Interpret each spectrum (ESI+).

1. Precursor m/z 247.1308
247.1320 = 100 precursor
229.1587 = 8
229.1225 = 8 C15H17O2+ (H2O lost)
219.1382 = 9 C14H19O2+ (CO lost)
201.1275 = 12 C14H17O+ (CH2O2 lost)
189.0911 = 7 C12H13O2+ (C3H6O lost)
173.0960 = 5 C12H13O+ (C3H6O2 lost)
149.0597 = 23 C9H9O2+ (C6H10O lost)
135.0805 = 7 C9H11O+
125.0597 = 6 C7H9O2+
Which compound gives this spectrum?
Tentative composition C15H19O3+. Confidence 0.89. Retention time: 375 s.

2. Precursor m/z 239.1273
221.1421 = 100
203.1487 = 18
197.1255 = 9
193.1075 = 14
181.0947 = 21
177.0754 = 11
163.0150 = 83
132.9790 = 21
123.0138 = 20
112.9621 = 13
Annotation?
The ion is C13H19O4+. This scan alone may not settle the call. Much of the strong signal is not assigned to this ion. Retention time: 344 s.

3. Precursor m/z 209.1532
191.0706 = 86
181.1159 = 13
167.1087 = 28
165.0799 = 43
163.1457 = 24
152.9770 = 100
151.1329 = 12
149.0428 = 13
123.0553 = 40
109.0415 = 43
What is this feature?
The ion is C13H21O2+. This scan alone may not settle the call. Much of the strong signal is not assigned to this ion. Retention time: 546 s.

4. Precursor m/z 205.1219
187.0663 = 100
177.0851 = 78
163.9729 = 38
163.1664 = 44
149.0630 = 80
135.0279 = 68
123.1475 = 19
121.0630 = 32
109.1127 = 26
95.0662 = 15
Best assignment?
The ion is C13H17O2+. This scan alone may not settle the call. Much of the strong signal is not assigned to this ion. Retention time: 565 s.

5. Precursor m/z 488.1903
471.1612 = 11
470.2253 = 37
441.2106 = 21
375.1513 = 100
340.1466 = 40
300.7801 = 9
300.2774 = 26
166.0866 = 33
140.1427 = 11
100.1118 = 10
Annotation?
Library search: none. No confident formula. Low-mass fragments fit 140.1427 C9H18N+, 100.1118 C6H14N+. Retention time: 605 s.

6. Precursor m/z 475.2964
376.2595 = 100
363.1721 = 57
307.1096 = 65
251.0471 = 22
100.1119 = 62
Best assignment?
Tentative composition C28H44O4P+. This spectrum alone may not be enough to confirm it. Retention time: 580 s.

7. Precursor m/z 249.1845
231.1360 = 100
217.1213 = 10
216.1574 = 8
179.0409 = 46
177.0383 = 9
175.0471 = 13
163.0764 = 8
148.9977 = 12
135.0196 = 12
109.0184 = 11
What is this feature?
The ion is C16H25O2+. This scan alone may not settle the call. Much of the strong signal is not assigned to this ion. Retention time: 587 s.

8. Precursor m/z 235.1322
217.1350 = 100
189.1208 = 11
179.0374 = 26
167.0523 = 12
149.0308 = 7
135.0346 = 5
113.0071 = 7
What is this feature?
The ion is C14H19O3+. This scan alone may not settle the call. Much of the strong signal is not assigned to this ion. Retention time: 476 s.

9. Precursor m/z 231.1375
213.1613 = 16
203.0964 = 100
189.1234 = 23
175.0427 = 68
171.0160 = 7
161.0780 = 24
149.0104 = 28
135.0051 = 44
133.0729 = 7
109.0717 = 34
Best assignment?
The ion is C15H19O2+. This scan alone may not settle the call. Much of the strong signal is not assigned to this ion. Retention time: 547 s.

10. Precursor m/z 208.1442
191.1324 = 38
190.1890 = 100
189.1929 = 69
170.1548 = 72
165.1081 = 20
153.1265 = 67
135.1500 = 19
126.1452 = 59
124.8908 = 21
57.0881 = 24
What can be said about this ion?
The ion is C11H18N3O+. This scan alone may not settle the call. Much of the strong signal is not assigned to this ion. Retention time: 465 s.

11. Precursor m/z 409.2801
374.3050 = 10
357.2797 = 9
356.2967 = 7
179.1045 = 6
149.0598 = 10 C9H9O2+
140.1419 = 6
140.1071 = 100 C8H14NO+
137.0961 = 9 C9H13O+
128.9540 = 15
109.1008 = 6 C8H13+
Identity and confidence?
Tentative composition C21H37N4O4+. Another ion of the same compound would help confirm this. Confidence 0.77. Retention time: 595 s.

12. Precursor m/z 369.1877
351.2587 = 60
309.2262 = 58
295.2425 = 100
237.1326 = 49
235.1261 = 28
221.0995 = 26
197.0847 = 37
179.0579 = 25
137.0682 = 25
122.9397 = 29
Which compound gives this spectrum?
Tentative composition C17H30NaO7+. This scan alone may not settle the call. Much of the strong signal is not assigned to this ion. Retention time: 315 s.

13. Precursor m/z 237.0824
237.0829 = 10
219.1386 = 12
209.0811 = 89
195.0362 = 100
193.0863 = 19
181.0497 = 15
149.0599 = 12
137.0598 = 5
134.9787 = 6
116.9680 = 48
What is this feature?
Reads as calcium adduct ion (CaC8H21O3S+). Confidence 0.72. Retention time: 469 s.

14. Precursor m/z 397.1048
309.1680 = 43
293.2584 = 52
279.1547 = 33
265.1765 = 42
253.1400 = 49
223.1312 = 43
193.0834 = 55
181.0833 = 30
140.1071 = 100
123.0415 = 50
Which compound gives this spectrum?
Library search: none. No confident formula. Low-mass fragments fit 140.1071 C8H14NO+. Retention time: 367 s.

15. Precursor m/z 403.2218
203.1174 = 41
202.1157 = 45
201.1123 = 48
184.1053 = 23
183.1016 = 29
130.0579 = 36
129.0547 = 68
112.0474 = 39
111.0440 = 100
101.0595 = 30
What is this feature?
Reads as magnesium adduct ion (MgC16H35N4O4S+). Confidence 0.52. Retention time: 439 s.

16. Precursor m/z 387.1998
387.2022 = 41 precursor
241.1436 = 34 C13H21O4+
201.1122 = 38 C10H17O4+
187.0965 = 100 C9H15O4+
183.1017 = 25 C10H15O3+
169.0860 = 12 C9H13O3+
129.0546 = 25 C6H9O3+
111.0439 = 30 C6H7O2+
101.0595 = 7 C5H9O2+
Identity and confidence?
Ion C19H31O8+, likely [M+H]+ of C19H30O8; structure open. Confidence 0.87. Retention time: 460 s.

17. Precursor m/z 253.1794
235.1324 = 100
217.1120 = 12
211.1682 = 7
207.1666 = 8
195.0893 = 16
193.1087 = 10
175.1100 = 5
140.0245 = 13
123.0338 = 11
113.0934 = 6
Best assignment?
The ion is C15H25O3+. This scan alone may not settle the call. Much of the strong signal is not assigned to this ion. Retention time: 345 s.

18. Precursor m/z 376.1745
209.1174 = 83 C12H17O3+
191.1068 = 100 C12H15O2+
173.0961 = 6 C12H13O+
161.0962 = 12 C11H13O+
147.0651 = 5 C6H11O4+
135.0805 = 30 C9H11O+
100.1120 = 5
91.0539 = 7 C7H7+
What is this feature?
Ion C20H26NO6+, likely [M+NH4]+ of C20H22O6; structure open. Confidence 0.81. Retention time: 331 s.

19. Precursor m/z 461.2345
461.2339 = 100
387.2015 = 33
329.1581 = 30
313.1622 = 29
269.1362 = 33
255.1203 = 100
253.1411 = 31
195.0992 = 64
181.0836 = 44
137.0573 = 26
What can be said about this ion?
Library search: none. No confident formula. Retention time: 292 s.

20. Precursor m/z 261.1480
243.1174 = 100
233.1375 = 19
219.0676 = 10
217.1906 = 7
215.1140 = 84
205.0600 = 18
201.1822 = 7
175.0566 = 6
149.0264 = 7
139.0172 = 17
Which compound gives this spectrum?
The ion is C16H21O3+. This scan alone may not settle the call. Much of the strong signal is not assigned to this ion. Retention time: 579 s.

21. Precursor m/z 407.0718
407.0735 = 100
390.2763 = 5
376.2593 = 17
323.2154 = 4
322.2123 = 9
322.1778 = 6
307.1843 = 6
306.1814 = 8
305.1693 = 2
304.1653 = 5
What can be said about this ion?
Tentative composition C20H16NaO8+. Another ion of the same compound would help confirm this. Retention time: 502 s.

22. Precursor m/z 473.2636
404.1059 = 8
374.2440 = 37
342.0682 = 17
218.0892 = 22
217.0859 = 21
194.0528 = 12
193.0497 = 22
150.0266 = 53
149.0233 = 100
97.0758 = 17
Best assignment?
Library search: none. Candidate ion formulas, none certain: C26H37N2O6+ (score 0.33, explains 78%). Low-mass fragments fit 97.0758 C5H9N2+. Retention time: 512 s.

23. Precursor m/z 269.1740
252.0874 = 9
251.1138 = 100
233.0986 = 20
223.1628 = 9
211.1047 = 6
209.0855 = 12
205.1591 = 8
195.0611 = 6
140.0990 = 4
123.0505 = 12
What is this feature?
The ion is C15H25O4+. This scan alone may not settle the call. Much of the strong signal is not assigned to this ion. Retention time: 300 s.

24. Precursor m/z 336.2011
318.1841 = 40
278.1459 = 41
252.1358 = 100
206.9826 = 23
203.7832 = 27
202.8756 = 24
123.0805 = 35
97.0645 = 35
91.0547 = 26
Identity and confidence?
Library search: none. No confident formula. Low-mass fragments fit 123.0805 C8H11O+, 91.0547 C7H7+. Often a marker: 91.0547 (benzyl or tropylium); isomers are possible. Retention time: 301 s.

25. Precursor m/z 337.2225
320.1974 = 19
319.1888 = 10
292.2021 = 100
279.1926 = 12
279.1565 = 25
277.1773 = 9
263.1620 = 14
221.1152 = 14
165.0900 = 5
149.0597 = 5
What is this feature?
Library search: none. Candidate ion formulas, none certain: C17H29N4O3+ (score 0.89, explains 66%). Top candidate: [M+H]+ of C17H28N4O3. Assuming C17H29N4O3+: fragments: 320.1974 C17H26N3O3+, 292.2021 C16H26N3O2+, 149.0597 C9H9O2+. Losses from the precursor: NH3 to 320.1974, CH3NO to 292.2021. Retention time: 355 s.

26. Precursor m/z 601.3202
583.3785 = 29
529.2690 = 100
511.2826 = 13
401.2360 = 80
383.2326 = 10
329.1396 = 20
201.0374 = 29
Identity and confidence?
The ion is C30H49O12+. This scan alone may not settle the call. Retention time: 521 s.

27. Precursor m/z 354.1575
354.1580 = 100 precursor
336.1473 = 5 C17H23ClN3O2+ (H2O lost)
298.1547 = 1
295.1891 = 1
280.0849 = 7 C13H15ClN3O2+ (C4H10O lost)
271.0849 = 4 C12H16ClN2O3+ (C5H9N lost)
270.1003 = 23 C12H17ClN3O2+ (C5H8O lost)
187.0270 = 2 C7H8ClN2O2+
186.0429 = 1 C7H9ClN3O+
103.0752 = 12 C5H11O2+
Best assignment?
Tentative composition C17H25ClN3O3+. Confidence 0.65. Retention time: 387 s.

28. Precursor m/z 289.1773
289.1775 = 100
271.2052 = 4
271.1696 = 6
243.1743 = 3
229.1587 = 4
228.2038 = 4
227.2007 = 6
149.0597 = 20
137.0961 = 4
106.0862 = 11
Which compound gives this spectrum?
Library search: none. No confident formula. Low-mass fragments fit 137.0961 C9H13O+, 106.0862 C4H12NO2+. Retention time: 534 s.

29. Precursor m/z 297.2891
297.2903 = 100 precursor
224.2013 = 4 C14H26NO+ (C4H11N lost)
183.1494 = 2 C10H19N2O+
175.0755 = 2
169.1339 = 2 C9H17N2O+
155.1546 = 8 C9H19N2+
140.1436 = 43 C9H18N+
123.1169 = 9 C9H15+
99.0915 = 43 C5H11N2+
98.0964 = 3 C6H12N+
Identity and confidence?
Ion C18H37N2O+, likely [M+H]+ of C18H36N2O; structure open. Confidence 0.86. Retention time: 566 s.
Chance of each structure for C18H36N2O [M+H]+: N-(2,2,6,6-tetramethylpiperidin-4-yl)nonanamide, CCCCCCCCC(=O)NC1CC(C)(C)NC(C)(C)C1 (16%); CC1(C)CC(OC2CC(C)(C)NC(C)(C)C2)CC(C)(C)N1 (14%); CC1(C)CCCC(C)(C)N1N1C(C)(C)CC(O)CC1(C)C (10%); other (60%)

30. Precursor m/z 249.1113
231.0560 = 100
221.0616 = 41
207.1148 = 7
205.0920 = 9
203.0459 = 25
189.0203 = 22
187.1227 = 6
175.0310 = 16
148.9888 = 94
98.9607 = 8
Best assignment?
The ion is C14H17O4+. This scan alone may not settle the call. Much of the strong signal is not assigned to this ion. Retention time: 313 s.

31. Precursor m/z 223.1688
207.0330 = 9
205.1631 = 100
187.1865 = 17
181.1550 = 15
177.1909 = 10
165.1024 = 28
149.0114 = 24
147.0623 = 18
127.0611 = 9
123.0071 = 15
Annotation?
The ion is C14H23O2+. This scan alone may not settle the call. Much of the strong signal is not assigned to this ion. Retention time: 380 s.

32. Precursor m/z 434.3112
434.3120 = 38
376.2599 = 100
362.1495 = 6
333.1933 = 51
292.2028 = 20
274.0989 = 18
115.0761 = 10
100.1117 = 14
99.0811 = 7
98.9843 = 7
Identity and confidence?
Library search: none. No confident formula. Low-mass fragments fit 115.0761 C6H11O2+, 100.1117 C6H14N+, 99.0811 C6H11O+. Retention time: 374 s.

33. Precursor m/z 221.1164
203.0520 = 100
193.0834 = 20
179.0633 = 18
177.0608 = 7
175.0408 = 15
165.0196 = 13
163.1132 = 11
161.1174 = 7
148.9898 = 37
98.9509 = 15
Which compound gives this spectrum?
The ion is C13H17O3+. This scan alone may not settle the call. Much of the strong signal is not assigned to this ion. Retention time: 420 s.

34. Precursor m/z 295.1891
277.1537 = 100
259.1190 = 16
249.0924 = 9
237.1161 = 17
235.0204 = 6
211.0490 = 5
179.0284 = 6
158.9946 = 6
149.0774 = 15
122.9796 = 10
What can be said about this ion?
The ion is C17H27O4+. This scan alone may not settle the call. Much of the strong signal is not assigned to this ion. Retention time: 379 s.

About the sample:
Organism or sample type: Homo sapiens
Mass spectrometer: LTQ Orbitrap Velos
Time: 0 hours
Material: Calu-3 2B4 cells
Method: lipidomics, positive mode
Treatment: MERS-CoV delta16 mutant infection
Data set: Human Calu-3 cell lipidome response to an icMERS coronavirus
